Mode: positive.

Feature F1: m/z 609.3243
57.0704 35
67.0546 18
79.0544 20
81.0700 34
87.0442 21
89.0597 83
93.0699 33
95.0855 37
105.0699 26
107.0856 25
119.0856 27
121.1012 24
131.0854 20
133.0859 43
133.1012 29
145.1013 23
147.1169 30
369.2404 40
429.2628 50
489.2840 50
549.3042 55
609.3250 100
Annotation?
Mass differences fit C2H4O2 to 549.3042, C6H12O6 to 429.2628. Fragments with one fitting formula: 147.1169 C11H15+, 145.1013 C11H13+, 133.1012 C10H13+, 131.0854 C10H11+, 119.0856 C9H11+, 107.0856 C8H11+, 105.0699 C8H9+, 95.0855 C7H11+, 93.0699 C7H9+, 89.0597 C4H9O2+, 87.0442 C4H7O2+, 81.0700 C6H9+, 79.0544 C6H7+, 67.0546 C5H7+, 57.0704 C4H9+. Commonly read as 89.0597 (polyethylene glycol unit), though other structures fit. Tentative formulas, best first: C32H49O11+ (100% of fragment height). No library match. Eluted at 375 s.

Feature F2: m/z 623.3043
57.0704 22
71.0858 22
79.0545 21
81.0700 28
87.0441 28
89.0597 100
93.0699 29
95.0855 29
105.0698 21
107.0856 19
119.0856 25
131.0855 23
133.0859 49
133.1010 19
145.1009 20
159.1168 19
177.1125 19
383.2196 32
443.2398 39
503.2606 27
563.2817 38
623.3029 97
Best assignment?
Mass differences fit C2H4O2 to 563.2817, C6H12O6 to 443.2398. Fragments with one fitting formula: 159.1168 C12H15+, 145.1009 C11H13+, 133.1010 C10H13+, 131.0855 C10H11+, 119.0856 C9H11+, 107.0856 C8H11+, 105.0698 C8H9+, 95.0855 C7H11+, 93.0699 C7H9+, 89.0597 C4H9O2+, 87.0441 C4H7O2+, 81.0700 C6H9+, 79.0545 C6H7+, 71.0858 C5H11+, 57.0704 C4H9+. Commonly read as 89.0597 (polyethylene glycol unit), though other structures fit. Tentative formulas, best first: C30H48NaO12+ (100% of fragment height). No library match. Eluted at 375 s.

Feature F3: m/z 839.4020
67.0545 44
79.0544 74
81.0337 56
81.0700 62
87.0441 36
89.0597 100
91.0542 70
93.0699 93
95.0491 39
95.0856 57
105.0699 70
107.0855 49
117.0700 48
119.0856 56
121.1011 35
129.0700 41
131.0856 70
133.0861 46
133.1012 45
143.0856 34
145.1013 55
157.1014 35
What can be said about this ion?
Fragments with one fitting formula: 157.1014 C12H13+, 145.1013 C11H13+, 143.0856 C11H11+, 133.1012 C10H13+, 133.0861 C6H13O3+, 131.0856 C10H11+, 129.0700 C10H9+, 119.0856 C9H11+, 117.0700 C9H9+, 107.0855 C8H11+, 105.0699 C8H9+, 95.0856 C7H11+, 93.0699 C7H9+, 91.0542 C7H7+, 89.0597 C4H9O2+, 87.0441 C4H7O2+, 81.0700 C6H9+, 81.0337 C5H5O+, 79.0544 C6H7+, 67.0545 C5H7+. Commonly read as 133.0861 (polyethylene glycol unit), 91.0542 (benzyl or tropylium), 89.0597 (polyethylene glycol unit), though other structures fit. Formula: undetermined. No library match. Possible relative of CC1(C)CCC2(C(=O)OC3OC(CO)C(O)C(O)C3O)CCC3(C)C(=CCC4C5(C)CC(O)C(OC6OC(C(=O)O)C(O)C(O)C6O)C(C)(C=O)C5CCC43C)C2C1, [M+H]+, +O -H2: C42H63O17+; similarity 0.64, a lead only. Eluted at 376 s.

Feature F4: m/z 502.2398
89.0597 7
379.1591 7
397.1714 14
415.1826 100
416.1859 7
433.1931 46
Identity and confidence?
Fragments with one fitting formula: 89.0597 C4H9O2+. Tentative formulas, best first: C22H36N3O10+ (87% of fragment height). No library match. Eluted at 377 s.

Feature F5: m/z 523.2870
57.0704 11 C4H9+
67.0546 10 C5H7+
81.0700 20 C6H9+
89.0597 27 C4H9O2+
93.0699 18 C7H9+
95.0855 19 C7H11+
105.0699 11 C8H9+
107.0855 13 C8H11+
109.1013 12 C8H13+
119.0856 13 C9H11+
121.1011 15
133.0857 13 C6H13O3+
133.1010 17 C10H13+
135.1168 15 C10H15+
145.1012 10 C11H13+
147.1169 13 C11H15+
184.0733 11 C9H12O4+•
203.1796 15 C15H23+
343.2244 30 C20H32NaO3+
403.2456 37
463.2667 57 C24H40NaO7+ loss of C2H4O2
523.2875 100 C26H44NaO9+ precursor
Identity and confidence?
Likely formula C26H44O9 ([M+Na]+, ion C26H44NaO9+). Estimated probability 0.77. Eluted at 377 s.

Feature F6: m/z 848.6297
57.0340 7 C3H5O+
59.0496 100 C3H7O+
89.0597 4 C4H9O2+
115.0754 5 C6H11O2+
117.0910 35 C6H13O2+
175.1329 12 C9H19O3+
What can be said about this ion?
[M+NH4]+ of C42H86O15, probably CC(O)COC(C)COC(C)COC(C)COC(C)COC(C)COC(C)COC(C)COC(C)COC(C)COC(C)COC(C)COC(C)COC(C)CO. Estimated probability 0.78. Eluted at 379 s.
Structure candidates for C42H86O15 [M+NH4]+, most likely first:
- CC(O)COC(C)COC(C)COC(C)COC(C)COC(C)COC(C)COC(C)COC(C)COC(C)COC(C)COC(C)COC(C)COC(C)CO: 78%
- none of these: 22%

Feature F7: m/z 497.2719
57.0704 11 C4H9+
59.0496 10 C3H7O+
67.0546 10 C5H7+
79.0543 11 C6H7+
81.0700 17 C6H9+
89.0597 17 C4H9O2+
91.0542 11 C7H7+
93.0699 16 C7H9+
95.0855 26 C7H11+
105.0699 17 C8H9+
107.0855 12 C8H11+
109.1012 10 C8H13+
119.0856 28 C9H11+
121.1012 11
133.1010 17 C10H13+
135.1169 14 C10H15+
161.1326 32 C12H17+
179.1431 20 C12H19O+
317.2090 13 C18H30NaO3+
377.2303 31
437.2513 56 C22H38NaO7+ loss of C2H4O2
497.2720 100 C24H42NaO9+ precursor
Which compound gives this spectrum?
Likely formula C24H42O9 ([M+Na]+, ion C24H42NaO9+). Estimated probability 0.80. Eluted at 380 s.

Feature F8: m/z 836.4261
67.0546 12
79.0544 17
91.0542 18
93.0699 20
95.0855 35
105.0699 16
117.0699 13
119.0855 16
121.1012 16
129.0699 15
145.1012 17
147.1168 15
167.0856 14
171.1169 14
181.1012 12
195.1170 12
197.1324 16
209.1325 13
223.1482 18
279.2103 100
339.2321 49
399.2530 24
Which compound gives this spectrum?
Fragments with one fitting formula: 171.1169 C13H15+, 147.1168 C11H15+, 145.1012 C11H13+, 129.0699 C10H9+, 119.0855 C9H11+, 117.0699 C9H9+, 105.0699 C8H9+, 95.0855 C7H11+, 93.0699 C7H9+, 91.0542 C7H7+, 79.0544 C6H7+, 67.0546 C5H7+. Commonly read as 91.0542 (benzyl or tropylium), though other structures fit. Formula: undetermined. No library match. Eluted at 382 s.

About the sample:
Organism: Homo sapiens
MS platform: Q Exactive
Study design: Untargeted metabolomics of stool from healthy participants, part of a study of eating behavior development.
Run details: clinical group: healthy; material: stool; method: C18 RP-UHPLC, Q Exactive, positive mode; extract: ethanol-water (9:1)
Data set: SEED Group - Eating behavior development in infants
Keywords: Metabolomics
